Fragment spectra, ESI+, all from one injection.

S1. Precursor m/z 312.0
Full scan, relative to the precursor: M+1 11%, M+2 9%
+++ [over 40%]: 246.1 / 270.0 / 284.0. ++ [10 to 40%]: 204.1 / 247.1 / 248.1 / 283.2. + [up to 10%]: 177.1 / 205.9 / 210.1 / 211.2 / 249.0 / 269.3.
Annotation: Likely inorganic or metal-containing ion. A better scan would help confirm this. Observed at 4.5 min. CE 35.

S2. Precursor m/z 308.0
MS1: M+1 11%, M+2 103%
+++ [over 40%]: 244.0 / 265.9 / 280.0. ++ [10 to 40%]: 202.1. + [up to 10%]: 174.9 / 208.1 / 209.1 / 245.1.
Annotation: Likely inorganic or metal-containing ion. A better scan would help confirm this. Observed at 4.6 min. CE 35.

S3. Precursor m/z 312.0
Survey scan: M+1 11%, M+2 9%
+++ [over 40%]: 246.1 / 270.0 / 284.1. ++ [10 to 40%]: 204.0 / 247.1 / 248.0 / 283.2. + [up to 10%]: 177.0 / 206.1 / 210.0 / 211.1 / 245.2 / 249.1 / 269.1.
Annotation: Likely inorganic or metal-containing ion. A better scan would help confirm this. Observed at 4.6 min. CE 35.

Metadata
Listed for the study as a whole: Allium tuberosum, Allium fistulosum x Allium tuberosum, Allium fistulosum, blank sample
MS platform: LTQ-FT (Thermo Fisher Scientific)
This injection: cultivar: Nakamidori; tissue: leaf; organism: Allium fistulosum x Allium tuberosum
Data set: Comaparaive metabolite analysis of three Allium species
